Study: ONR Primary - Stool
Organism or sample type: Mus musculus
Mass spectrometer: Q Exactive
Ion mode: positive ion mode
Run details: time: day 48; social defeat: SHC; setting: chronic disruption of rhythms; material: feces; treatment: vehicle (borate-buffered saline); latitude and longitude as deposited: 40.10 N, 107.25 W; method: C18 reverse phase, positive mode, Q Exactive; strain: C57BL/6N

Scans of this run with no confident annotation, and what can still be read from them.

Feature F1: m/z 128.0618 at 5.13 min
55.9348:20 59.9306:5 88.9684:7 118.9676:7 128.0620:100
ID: Reads as inorganic or metal-containing ion.

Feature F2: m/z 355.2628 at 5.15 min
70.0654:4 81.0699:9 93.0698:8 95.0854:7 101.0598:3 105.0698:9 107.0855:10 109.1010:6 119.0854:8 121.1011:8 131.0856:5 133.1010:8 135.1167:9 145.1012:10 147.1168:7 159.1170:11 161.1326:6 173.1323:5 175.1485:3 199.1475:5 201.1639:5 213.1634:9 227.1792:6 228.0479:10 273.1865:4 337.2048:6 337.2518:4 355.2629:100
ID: Precursor loses H2O to 337.2518. Small ions: 173.1323 C13H17+, 161.1326 C12H17+, 159.1170 C12H15+, 147.1168 C11H15+, 145.1012 C11H13+, 135.1167 C10H15+, 133.1010 C10H13+, 131.0856 C10H11+, 121.1011 C9H13+, 119.0854 C9H11+, 109.1010 C8H13+, 107.0855 C8H11+, 105.0698 C8H9+, 101.0598 C5H9O2+, 95.0854 C7H11+, 93.0698 C7H9+, 81.0699 C6H9+, 70.0654 C4H8N+. No formula scored well. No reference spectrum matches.

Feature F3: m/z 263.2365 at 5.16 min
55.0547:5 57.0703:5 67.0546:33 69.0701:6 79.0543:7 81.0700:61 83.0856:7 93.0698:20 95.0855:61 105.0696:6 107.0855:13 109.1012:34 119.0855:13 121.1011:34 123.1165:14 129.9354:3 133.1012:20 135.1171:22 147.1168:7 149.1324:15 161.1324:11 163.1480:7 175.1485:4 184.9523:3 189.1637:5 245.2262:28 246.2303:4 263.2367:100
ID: Ion formula C18H31O+; adduct and structure open. Likely class: Fatty Acyls.
Peak formulas, by exact mass: 55.0547 C4H7+; 57.0703 C4H9+; 67.0546 C5H7+; 69.0701 C5H9+; 79.0543 C6H7+; 81.0700 C6H9+; 83.0856 C6H11+; 93.0698 C7H9+; 95.0855 C7H11+; 105.0696 C8H9+; 107.0855 C8H11+; 109.1012 C8H13+; 119.0855 C9H11+; 121.1011 C9H13+; 123.1165 C9H15+; 133.1012 C10H13+; 135.1171 C10H15+; 147.1168 C11H15+; 149.1324 C11H17+; 161.1324 C12H17+; 163.1480 C12H19+; 175.1485 C13H19+ loss of C5H12O; 189.1637 C14H21+ loss of C4H10O; 245.2262 C18H29+ loss of H2O; 263.2367 C18H31O+ precursor

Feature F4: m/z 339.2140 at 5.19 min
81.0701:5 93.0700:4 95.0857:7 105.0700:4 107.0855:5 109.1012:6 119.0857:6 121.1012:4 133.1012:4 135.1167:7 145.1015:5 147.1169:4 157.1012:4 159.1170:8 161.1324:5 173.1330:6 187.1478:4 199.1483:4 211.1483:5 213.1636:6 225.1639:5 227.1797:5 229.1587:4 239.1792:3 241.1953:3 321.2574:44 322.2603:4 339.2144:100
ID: Small ions: 173.1330 C13H17+, 161.1324 C12H17+, 159.1170 C12H15+, 157.1012 C12H13+, 147.1169 C11H15+, 145.1015 C11H13+, 135.1167 C10H15+, 133.1012 C10H13+, 121.1012 C9H13+, 119.0857 C9H11+, 109.1012 C8H13+, 107.0855 C8H11+, 105.0700 C8H9+, 95.0857 C7H11+, 93.0700 C7H9+, 81.0701 C6H9+. No formula scored well. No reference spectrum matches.

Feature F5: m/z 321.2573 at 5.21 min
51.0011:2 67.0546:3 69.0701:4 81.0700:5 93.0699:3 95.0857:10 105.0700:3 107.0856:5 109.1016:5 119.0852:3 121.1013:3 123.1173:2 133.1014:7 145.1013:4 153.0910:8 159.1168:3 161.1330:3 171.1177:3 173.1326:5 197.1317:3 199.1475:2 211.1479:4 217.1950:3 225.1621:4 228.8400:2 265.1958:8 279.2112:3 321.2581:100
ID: Tentative composition C24H33+. A better scan would help confirm this.
Peak formulas, by exact mass: 67.0546 C5H7+; 69.0701 C5H9+; 81.0700 C6H9+; 93.0699 C7H9+; 95.0857 C7H11+; 105.0700 C8H9+; 107.0856 C8H11+; 109.1016 C8H13+; 119.0852 C9H11+; 121.1013 C9H13+; 123.1173 C9H15+; 133.1014 C10H13+; 145.1013 C11H13+; 159.1168 C12H15+; 161.1330 C12H17+; 171.1177 C13H15+; 173.1326 C13H17+; 197.1317 C15H17+; 199.1475 C15H19+; 211.1479 C16H19+; 217.1950 C16H25+; 265.1958 C20H25+ loss of C4H8; 279.2112 C21H27+ loss of C3H6; 321.2581 C24H33+ precursor
Structure candidates for C24H36O2 [M+H-2H2O]+, most likely first: CC12CCC(O)CC1=CC(O)C1C2CCC2(C)C(C3=CCCC3)CCC12: 0.26; CC#CC(C)(O)C1CCC2C3CC=C4CC(O)CCC4(C)C3CCC21C: 0.05; CC12CCC(C3=CCCC3)CC1=CC(O)C1C2CCC2(C)C(O)CCC12: 0.05; C=CCC1(O)CC2C3CC=C4CC(O)CCC4(C)C3CCC2(C)C1=CC: 0.03; other: 0.61

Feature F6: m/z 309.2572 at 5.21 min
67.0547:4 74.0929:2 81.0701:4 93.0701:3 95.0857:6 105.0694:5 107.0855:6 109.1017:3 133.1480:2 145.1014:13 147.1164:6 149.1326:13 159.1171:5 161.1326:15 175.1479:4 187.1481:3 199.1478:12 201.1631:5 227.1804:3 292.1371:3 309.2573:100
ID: Ion formula C23H33+; adduct and structure open. A better scan would help confirm this.
Peak formulas, by exact mass: 67.0547 C5H7+; 81.0701 C6H9+; 93.0701 C7H9+; 95.0857 C7H11+; 105.0694 C8H9+; 107.0855 C8H11+; 109.1017 C8H13+; 145.1014 C11H13+; 147.1164 C11H15+; 149.1326 C11H17+; 159.1171 C12H15+; 161.1326 C12H17+; 175.1479 C13H19+; 187.1481 C14H19+; 199.1478 C15H19+; 201.1631 C15H21+; 309.2573 C23H33+ precursor

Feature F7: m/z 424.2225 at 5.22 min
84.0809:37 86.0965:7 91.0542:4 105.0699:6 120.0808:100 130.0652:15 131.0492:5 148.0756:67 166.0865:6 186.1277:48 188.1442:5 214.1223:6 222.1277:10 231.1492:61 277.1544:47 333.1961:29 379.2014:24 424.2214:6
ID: Ion C24H30N3O4+, likely [M+H]+ of C24H29N3O4; structure open. Likely class: Carboxylic acids and derivatives.
Peak formulas, by exact mass: 84.0809 C5H10N+; 86.0965 C5H12N+; 105.0699 C8H9+; 120.0808 C8H10N+; 130.0652 C9H8N+; 131.0492 C9H7O+; 148.0756 C9H10NO+; 166.0865 C9H12NO2+; 186.1277 C13H16N+; 188.1442 C13H18N+; 214.1223 C14H16NO+; 222.1277 C16H16N+; 231.1492 C14H19N2O+; 277.1544 C15H21N2O3+; 333.1961 C22H25N2O+ loss of C2H5NO3; 379.2014 C23H27N2O3+ loss of CH3NO; 424.2214 C24H30N3O4+ precursor

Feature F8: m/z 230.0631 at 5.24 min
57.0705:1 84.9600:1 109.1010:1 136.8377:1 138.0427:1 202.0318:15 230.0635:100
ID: Ion formula C13H12NOS+; adduct and structure open. A better scan would help confirm this.
Peak formulas, by exact mass: 202.0318 C11H8NOS+ loss of C2H4; 230.0635 C13H12NOS+ precursor
Structure candidates for C13H11NOS [M+H]+, most likely first: CCN1C(=O)c2cccc3c(S)ccc1c23 (in silico): 0.12; other: 0.88

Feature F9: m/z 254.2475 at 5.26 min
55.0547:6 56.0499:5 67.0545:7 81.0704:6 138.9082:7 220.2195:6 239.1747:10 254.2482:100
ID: Tentative composition C16H32NO+.
Peak formulas, by exact mass: 55.0547 C4H7+; 56.0499 C3H6N+; 67.0545 C5H7+; 81.0704 C6H9+; 254.2482 C16H32NO+ precursor
Structure candidates for C16H31NO [M+H]+, most likely first: CC1CCC(CCCCCCCO)N2CCCC12: 0.11; other: 0.89

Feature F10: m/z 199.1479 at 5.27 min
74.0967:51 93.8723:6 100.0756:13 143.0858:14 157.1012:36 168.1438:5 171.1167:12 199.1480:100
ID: Ion formula C15H19+; adduct and structure open.

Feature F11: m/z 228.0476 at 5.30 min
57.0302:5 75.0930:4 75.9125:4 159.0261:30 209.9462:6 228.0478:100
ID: Tentative composition C13H10NOS+.
Peak formulas, by exact mass: 159.0261 C10H7S+ loss of C3H3NO; 228.0478 C13H10NOS+ precursor

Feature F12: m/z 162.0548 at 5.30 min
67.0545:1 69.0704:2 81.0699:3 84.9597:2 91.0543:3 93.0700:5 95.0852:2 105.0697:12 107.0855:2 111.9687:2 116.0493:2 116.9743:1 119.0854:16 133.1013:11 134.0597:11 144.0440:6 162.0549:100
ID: Ion C9H8NO2+, likely [M+H]+ of C9H7NO2; structure open.

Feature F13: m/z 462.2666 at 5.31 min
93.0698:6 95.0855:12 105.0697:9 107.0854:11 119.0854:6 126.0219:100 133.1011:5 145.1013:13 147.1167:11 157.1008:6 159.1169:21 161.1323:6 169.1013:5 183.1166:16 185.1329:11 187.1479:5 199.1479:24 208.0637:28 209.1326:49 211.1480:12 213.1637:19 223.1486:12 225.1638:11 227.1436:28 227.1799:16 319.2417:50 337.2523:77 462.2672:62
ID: Tentative composition C26H40NO4S+.
Peak formulas, by exact mass: 93.0698 C7H9+; 95.0855 C7H11+; 105.0697 C8H9+; 107.0854 C8H11+; 119.0854 C9H11+; 126.0219 C2H8NO3S+; 133.1011 C10H13+; 145.1013 C11H13+; 147.1167 C11H15+; 157.1008 C12H13+; 159.1169 C12H15+; 161.1323 C12H17+; 169.1013 C13H13+; 183.1166 C14H15+; 185.1329 C14H17+; 187.1479 C14H19+; 199.1479 C15H19+; 208.0637 C7H14NO4S+; 209.1326 C16H17+; 211.1480 C16H19+; 213.1637 C16H21+; 223.1486 C17H19+; 225.1638 C17H21+; 227.1436 C16H19O+; 227.1799 C17H23+; 319.2417 C24H31+; 337.2523 C24H33O+; 462.2672 C26H40NO4S+ precursor

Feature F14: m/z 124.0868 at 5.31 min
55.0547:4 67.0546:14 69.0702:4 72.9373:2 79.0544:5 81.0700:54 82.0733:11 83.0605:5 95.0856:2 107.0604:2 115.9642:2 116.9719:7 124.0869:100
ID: Ion C6H10N3+, likely [M+H]+ of C6H9N3; structure open.

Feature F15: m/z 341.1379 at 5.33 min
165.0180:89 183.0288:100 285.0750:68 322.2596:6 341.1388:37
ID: Tentatively 8-Prenylnaringenin, CC(C)=CCc1c(O)cc(O)c2c1OC(c1ccc(O)cc1)CC2=O (C20H20O5, [M+H]+). Likely class: Flavonoids.
Peak formulas, by exact mass: 165.0180 C8H5O4+; 183.0288 C8H7O5+; 285.0750 C16H13O5+ loss of C4H8; 341.1388 C20H21O5+ precursor
Structure candidates for C20H20O5 [M+H]+, most likely first: 8-Prenylnaringenin, CC(C)=CCc1c(O)cc(O)c2c1OC(c1ccc(O)cc1)CC2=O: 0.50; 6-Prenylnaringenin, CC(C)=CCc1c(O)cc2c(c1O)C(=O)CC(c1ccc(O)cc1)O2: 0.21; other: 0.29

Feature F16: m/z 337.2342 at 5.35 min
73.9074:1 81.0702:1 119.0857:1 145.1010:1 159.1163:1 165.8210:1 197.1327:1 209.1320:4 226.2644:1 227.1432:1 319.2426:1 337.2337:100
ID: Small ions: 119.0857 C9H11+, 81.0702 C6H9+. No formula scored well. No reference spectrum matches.

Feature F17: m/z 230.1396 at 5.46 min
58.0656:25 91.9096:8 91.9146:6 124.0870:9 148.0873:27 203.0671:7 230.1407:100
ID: Tentative composition C12H16N5+. A better scan would help confirm this.
Peak formulas, by exact mass: 58.0656 C3H8N+; 124.0870 C6H10N3+; 148.0873 C8H10N3+ loss of C4H6N2; 230.1407 C12H16N5+ precursor

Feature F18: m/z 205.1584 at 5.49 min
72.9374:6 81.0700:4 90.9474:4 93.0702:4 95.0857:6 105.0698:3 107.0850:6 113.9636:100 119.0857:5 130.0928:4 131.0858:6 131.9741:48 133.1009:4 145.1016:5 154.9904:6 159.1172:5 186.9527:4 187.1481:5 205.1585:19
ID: Ion formula C14H21O+; adduct and structure open. Some main peaks are unassigned, so the spectrum may be mixed.

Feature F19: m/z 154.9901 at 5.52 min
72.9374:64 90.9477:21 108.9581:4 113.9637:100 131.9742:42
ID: Reads as inorganic or metal-containing ion.
